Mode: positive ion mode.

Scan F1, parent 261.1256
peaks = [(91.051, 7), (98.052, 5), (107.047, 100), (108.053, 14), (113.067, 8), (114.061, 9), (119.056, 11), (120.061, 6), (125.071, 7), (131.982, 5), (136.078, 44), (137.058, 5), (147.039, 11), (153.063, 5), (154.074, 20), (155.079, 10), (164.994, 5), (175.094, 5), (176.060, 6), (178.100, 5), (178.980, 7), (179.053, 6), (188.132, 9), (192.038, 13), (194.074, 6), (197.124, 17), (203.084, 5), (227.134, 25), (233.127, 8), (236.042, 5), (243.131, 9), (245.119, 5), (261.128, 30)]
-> Tentatively cyclo(tyrosyl-prolyl), O=C1NC(Cc2ccc(O)cc2)C(=O)N2CCCC12 or a related isomer (C14H16N2O3, [M+H]+). Retention 0.7 min.

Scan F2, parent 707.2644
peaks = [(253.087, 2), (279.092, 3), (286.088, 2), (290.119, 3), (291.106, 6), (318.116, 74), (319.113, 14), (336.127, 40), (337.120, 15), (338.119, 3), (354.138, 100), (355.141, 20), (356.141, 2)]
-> Tentative composition C40H39N2O10+. Estimated probability 0.70. Retention 2.0 min.
Annotated peaks: 336.127 C13H22NO9+ | 318.116 C13H20NO8+

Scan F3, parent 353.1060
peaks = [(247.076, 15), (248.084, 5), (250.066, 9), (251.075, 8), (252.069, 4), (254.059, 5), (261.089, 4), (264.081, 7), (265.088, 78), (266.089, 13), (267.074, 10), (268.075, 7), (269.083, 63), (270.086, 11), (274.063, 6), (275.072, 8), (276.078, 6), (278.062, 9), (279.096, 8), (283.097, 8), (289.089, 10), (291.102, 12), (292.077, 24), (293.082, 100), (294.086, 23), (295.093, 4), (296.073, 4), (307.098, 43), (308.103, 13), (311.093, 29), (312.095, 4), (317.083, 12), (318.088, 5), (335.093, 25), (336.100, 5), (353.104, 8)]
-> Tentatively COc1cccc2c1C(=O)c1c(O)cc3c(c1C2=O)C(=O)CC(C)(O)C3 or a related isomer (C20H16O6, [M+H]+). Estimated probability 0.56. Retention 1.9 min.
Annotated peaks: 353.104 C20H17O6+ precursor | 335.093 C20H15O5+ (loss of H2O) | 317.083 C20H13O4+ (loss of 2 H2O) | 311.093 C18H15O5+ (loss of C2H2O) | 307.098 C19H15O4+ (loss of CH2O2) | 295.093 C18H15O4+ (loss of C2H2O2) | 293.082 C18H13O4+ (loss of C2H4O2) | 291.102 C19H15O3+ (loss of CH2O3) | 289.089 C19H13O3+ (loss of CH2O2 + H2O) | 283.097 C17H15O4+ (loss of C3H2O2) | 275.072 C18H11O3+ (loss of C2H6O3) | 269.083 C16H13O4+ (loss of C4H4O2) | 265.088 C17H13O3+ (loss of C3H4O3) | 247.076 C17H11O2+ (loss of C3H6O4)
Ranked candidates for C20H16O6 [M+H]+: COc1cccc2c1C(=O)c1c(O)cc3c(c1C2=O)C(=O)CC(C)(O)C3, p=0.10 | none of these, p=0.90

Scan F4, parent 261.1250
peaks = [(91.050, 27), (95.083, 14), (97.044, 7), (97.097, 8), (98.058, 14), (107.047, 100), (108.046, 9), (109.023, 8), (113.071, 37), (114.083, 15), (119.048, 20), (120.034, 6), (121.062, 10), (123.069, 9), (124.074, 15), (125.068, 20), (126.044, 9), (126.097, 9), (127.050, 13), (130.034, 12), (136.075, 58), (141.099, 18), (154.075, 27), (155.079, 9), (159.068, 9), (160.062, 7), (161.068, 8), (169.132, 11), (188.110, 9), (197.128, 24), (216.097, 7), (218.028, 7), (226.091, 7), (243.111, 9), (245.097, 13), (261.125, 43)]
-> Tentatively cyclo(tyrosyl-prolyl), O=C1NC(Cc2ccc(O)cc2)C(=O)N2CCCC12 or a related isomer (C14H16N2O3, [M+H]+). Estimated probability 0.58. Retention 1.2 min.
Annotated peaks: 261.125 C14H17N2O3+ precursor | 243.111 C14H15N2O2+ (loss of H2O) | 136.075 C8H10NO+ (loss of C6H7NO2) | 127.050 C5H7N2O2+ (loss of C9H10O) | 124.074 C7H10NO+ (loss of C7H7NO2) | 121.062 C3H9N2O3+ (loss of C11H8) | 119.048 C8H7O+ (loss of C6H10N2O2) | 113.071 C5H9N2O+ (loss of C9H8O2) | 108.046 C6H6NO+ (loss of C8H11NO2) | 107.047 C2H7N2O3+ (loss of C12H10) | 98.058 C5H8NO+ (loss of C9H9NO2) | 91.050 C2H7N2O2+ (loss of C12H10O)
Ranked candidates for C14H16N2O3 [M+H]+: cyclo(tyrosyl-prolyl), O=C1NC(Cc2ccc(O)cc2)C(=O)N2CCCC12, p=0.58 | none of these, p=0.42

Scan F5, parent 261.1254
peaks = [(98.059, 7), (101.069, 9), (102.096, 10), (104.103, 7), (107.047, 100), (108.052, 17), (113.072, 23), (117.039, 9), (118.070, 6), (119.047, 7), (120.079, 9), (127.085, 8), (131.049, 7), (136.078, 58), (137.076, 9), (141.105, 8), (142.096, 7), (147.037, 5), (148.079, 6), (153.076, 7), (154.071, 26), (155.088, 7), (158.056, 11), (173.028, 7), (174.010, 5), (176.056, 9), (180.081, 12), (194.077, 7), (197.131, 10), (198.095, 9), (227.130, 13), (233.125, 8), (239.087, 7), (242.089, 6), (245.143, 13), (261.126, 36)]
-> Tentatively cyclo(tyrosyl-prolyl), O=C1NC(Cc2ccc(O)cc2)C(=O)N2CCCC12 or a related isomer (C14H16N2O3, [M+H]+). Retention 0.7 min.

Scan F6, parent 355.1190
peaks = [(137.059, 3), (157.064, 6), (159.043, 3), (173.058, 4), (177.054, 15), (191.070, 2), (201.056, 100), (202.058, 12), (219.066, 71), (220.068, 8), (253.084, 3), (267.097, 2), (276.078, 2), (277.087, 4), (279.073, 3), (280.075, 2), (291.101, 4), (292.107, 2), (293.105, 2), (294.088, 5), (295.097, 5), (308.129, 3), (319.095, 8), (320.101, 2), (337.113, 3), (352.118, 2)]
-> Ion C20H19O6+, likely [M+H]+ of C20H18O6; structure open. Estimated probability 0.80. Retention 2.2 min.
Annotated peaks: 319.095 C20H15O4+ (loss of 2 H2O) | 295.097 C18H15O4+ (loss of C2H4O2) | 277.087 C18H13O3+ (loss of C2H6O3) | 219.066 C12H11O4+ (loss of C8H8O2) | 201.056 C12H9O3+ (loss of C8H10O3) | 177.054 C10H9O3+ (loss of C10H10O3) | 173.058 C11H9O2+ (loss of C9H10O4) | 157.064 C11H9O+ (loss of C9H10O5)

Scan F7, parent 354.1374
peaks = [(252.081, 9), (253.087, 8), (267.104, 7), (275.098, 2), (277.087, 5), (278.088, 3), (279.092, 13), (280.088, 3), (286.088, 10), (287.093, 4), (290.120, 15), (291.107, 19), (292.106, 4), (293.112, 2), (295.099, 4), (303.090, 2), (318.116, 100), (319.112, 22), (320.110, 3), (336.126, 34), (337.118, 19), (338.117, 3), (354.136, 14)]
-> Mass differences fit H2O to 336.126, 2 H2O to 318.116. Ranked ion formulas (unconfirmed): C19H21N3O2P+, score 0.82. Top candidate: [M+H]+ of C19H20N3O2P. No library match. Retention 2.0 min.

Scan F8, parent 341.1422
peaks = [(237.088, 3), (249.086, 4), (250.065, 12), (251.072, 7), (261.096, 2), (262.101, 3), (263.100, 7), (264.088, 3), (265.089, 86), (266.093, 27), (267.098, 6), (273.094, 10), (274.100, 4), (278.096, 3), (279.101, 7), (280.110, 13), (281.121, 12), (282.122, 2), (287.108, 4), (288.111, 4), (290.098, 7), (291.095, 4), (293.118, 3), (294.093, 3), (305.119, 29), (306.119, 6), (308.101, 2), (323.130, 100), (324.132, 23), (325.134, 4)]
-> Ion C20H21O5+, likely [M+H]+ of C20H20O5; structure open. Estimated probability 0.87. Retention 2.0 min.
Annotated peaks: 323.130 C20H19O4+ (loss of H2O) | 305.119 C20H17O3+ (loss of 2 H2O) | 279.101 C18H15O3+ (loss of C2H6O2) | 265.089 C17H13O3+ (loss of C3H8O2) | 251.072 C16H11O3+ (loss of C4H10O2)
Ranked candidates for C20H20O5 [M+H]+: Hydranthomycin, COc1cccc2c1C(O)c1ccc3c(c1C2O)C(=O)CC(C)(O)C3, p=0.27 | Rubiginone L, COc1cccc2c1C(=O)c1ccc3c(c1C2O)C(O)CC(C)C3O, p=0.04 | COc1cccc2c1Cc1c(O)cc3c(c1C2=O)C(O)CC(C)(O)C3, p=0.04 | none of these, p=0.65

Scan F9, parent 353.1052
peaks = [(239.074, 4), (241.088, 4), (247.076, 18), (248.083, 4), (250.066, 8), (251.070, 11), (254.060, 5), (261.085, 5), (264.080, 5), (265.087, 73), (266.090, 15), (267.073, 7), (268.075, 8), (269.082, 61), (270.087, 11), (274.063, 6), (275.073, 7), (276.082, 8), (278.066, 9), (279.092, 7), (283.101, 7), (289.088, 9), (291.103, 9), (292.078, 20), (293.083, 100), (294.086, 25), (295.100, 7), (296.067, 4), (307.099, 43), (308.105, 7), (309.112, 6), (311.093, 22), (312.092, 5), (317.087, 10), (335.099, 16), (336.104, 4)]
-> Tentatively COc1cccc2c1C(=O)c1c(O)cc3c(c1C2=O)C(=O)CC(C)(O)C3 or a related isomer (C20H16O6, [M+H]+). Estimated probability 0.56. Retention 1.8 min.
Annotated peaks: 311.093 C18H15O5+ (loss of C2H2O) | 309.112 C19H17O4+ (loss of CO2) | 307.099 C19H15O4+ (loss of CH2O2) | 293.083 C18H13O4+ (loss of C2H4O2) | 291.103 C19H15O3+ (loss of CH2O3) | 289.088 C19H13O3+ (loss of CH2O2 + H2O) | 275.073 C18H11O3+ (loss of C2H6O3) | 269.082 C16H13O4+ (loss of C4H4O2) | 265.087 C17H13O3+ (loss of C3H4O3) | 251.070 C16H11O3+ (loss of C4H6O3) | 247.076 C17H11O2+ (loss of C3H6O4) | 241.088 C15H13O3+ (loss of C5H4O3)
Ranked candidates for C20H16O6 [M+H]+: COc1cccc2c1C(=O)c1c(O)cc3c(c1C2=O)C(=O)CC(C)(O)C3, p=0.10 | none of these, p=0.90

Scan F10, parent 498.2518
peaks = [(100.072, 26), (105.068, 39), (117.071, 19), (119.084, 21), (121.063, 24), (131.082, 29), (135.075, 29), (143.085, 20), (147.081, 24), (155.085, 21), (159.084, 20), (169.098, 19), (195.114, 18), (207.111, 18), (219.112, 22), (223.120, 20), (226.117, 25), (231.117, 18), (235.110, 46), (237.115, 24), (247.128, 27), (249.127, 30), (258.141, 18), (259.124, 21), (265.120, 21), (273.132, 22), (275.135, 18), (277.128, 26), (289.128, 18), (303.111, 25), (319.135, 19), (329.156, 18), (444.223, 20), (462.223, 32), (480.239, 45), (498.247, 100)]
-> Tentative composition C28H36NO7+. Estimated probability 0.50. Retention 2.1 min.
Annotated peaks: 498.247 C28H36NO7+ precursor | 480.239 C28H34NO6+ (loss of H2O) | 462.223 C28H32NO5+ (loss of 2 H2O) | 329.156 C16H25O7+ (loss of C12H11N) | 319.135 C21H19O3+ (loss of C7H17NO4) | 289.128 C13H21O7+ | 277.128 C12H21O7+ | 273.132 C13H21O6+ | 265.120 C18H17O2+ | 249.127 C18H17O+ | 235.110 C17H15O+ | 231.117 C18H15+ | 155.085 C12H11+ | 147.081 C10H11O+ | 143.085 C11H11+ | 121.063 C8H9O+ | 119.084 C9H11+ | 117.071 C9H9+

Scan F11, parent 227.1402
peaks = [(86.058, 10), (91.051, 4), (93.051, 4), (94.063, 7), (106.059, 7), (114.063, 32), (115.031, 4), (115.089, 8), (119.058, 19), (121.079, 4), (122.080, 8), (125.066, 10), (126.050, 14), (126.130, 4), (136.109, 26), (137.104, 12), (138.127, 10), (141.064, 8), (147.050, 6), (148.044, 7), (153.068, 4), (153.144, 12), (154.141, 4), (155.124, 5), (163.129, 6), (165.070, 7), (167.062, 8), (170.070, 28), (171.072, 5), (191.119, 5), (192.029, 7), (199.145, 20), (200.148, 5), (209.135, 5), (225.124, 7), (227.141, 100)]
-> Tentative composition C11H19N2O3+. This scan alone may not settle the call. Retention 1.2 min.

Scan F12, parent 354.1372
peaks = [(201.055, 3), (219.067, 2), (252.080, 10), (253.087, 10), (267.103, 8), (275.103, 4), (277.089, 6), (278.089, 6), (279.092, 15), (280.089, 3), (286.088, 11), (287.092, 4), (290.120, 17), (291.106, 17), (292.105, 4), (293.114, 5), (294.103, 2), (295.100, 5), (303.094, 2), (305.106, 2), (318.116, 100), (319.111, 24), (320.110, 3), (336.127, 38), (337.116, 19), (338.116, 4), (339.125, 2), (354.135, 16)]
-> Mass differences fit H2O to 336.127, 2 H2O to 318.116, CH2O2 + H2O to 290.120. No formula scored well. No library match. Retention 2.0 min.

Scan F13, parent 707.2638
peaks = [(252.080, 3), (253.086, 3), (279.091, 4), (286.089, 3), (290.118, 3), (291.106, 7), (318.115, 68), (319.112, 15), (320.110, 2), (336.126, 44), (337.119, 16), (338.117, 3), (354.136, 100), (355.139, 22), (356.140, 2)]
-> Tentative composition C40H39N2O10+. Estimated probability 0.70. Retention 2.0 min.

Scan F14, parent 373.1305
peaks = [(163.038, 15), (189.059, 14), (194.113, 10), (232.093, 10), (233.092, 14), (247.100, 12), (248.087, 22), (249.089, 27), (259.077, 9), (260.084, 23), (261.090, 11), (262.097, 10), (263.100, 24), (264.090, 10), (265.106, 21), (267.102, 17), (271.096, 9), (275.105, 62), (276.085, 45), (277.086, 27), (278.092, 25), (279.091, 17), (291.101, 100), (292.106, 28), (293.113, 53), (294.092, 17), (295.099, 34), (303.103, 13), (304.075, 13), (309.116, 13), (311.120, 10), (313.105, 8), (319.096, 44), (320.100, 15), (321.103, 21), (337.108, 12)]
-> Tentative composition C20H21O7+. Estimated probability 0.59. Retention 1.5 min.
Annotated peaks: 337.108 C20H17O5+ (loss of 2 H2O) | 319.096 C20H15O4+ (loss of 3 H2O) | 313.105 C18H17O5+ (loss of C2H4O2) | 309.116 C19H17O4+ (loss of CH2O2 + H2O) | 295.099 C18H15O4+ (loss of C2H6O3) | 291.101 C19H15O3+ (loss of CH6O4) | 277.086 C18H13O3+ (loss of C2H8O4) | 275.105 C19H15O2+ (loss of CH6O5) | 271.096 C16H15O4+ (loss of C4H6O3) | 267.102 C17H15O3+ (loss of C3H6O4) | 265.106 C14H17O5+ (loss of C6H4O2) | 259.077 C18H11O2+ (loss of C2H10O5) | 249.089 C17H13O2+ (loss of C3H8O5) | 163.038 C9H7O3+

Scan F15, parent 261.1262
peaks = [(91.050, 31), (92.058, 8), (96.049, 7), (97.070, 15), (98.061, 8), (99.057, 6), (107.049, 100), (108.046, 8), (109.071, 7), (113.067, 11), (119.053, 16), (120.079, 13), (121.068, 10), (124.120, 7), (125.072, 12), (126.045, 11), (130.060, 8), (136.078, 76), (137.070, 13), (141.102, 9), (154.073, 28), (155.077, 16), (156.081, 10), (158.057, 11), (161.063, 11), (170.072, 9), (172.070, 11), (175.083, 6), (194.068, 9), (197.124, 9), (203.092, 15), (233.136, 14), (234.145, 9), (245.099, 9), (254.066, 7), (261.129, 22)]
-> Tentatively cyclo(tyrosyl-prolyl), O=C1NC(Cc2ccc(O)cc2)C(=O)N2CCCC12 or a related isomer (C14H16N2O3, [M+H]+). Estimated probability 0.58. Retention 1.1 min.
Annotated peaks: 156.081 C11H10N+ (loss of C3H7NO3) | 141.102 C7H13N2O+ (loss of C7H4O2) | 137.070 C7H9N2O+ (loss of C7H8O2) | 125.072 C6H9N2O+ (loss of C8H8O2) | 120.079 C8H10N+ (loss of C6H7NO3) | 108.046 C6H6NO+ (loss of C8H11NO2) | 107.049 C7H7O+ (loss of C7H10N2O2) | 99.057 C4H7N2O+ (loss of C10H10O2) | 98.061 C5H8NO+ (loss of C9H9NO2) | 91.050 C2H7N2O2+ (loss of C12H10O)
Ranked candidates for C14H16N2O3 [M+H]+: cyclo(tyrosyl-prolyl), O=C1NC(Cc2ccc(O)cc2)C(=O)N2CCCC12, p=0.58 | none of these, p=0.42

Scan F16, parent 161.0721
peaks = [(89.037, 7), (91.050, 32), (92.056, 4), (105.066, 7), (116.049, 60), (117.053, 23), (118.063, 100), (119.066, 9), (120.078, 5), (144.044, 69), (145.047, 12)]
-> Mass differences fit NH3 to 144.044, CH3NO to 116.049. No formula scored well. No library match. Retention 1.5 min.

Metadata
Species: Streptomyces sp. QL37
Acquired on: microTOF LC
Preparation in this study: Culture extracts diluted 1:10 and analysed by microTOF LC-MS; media controls diluted 1:10 or 1:100.
Genotype: overexpression of lugOIII under ermE promoter
Medium: R5 medium
Study: Streptomyces species QL37 standards
Repository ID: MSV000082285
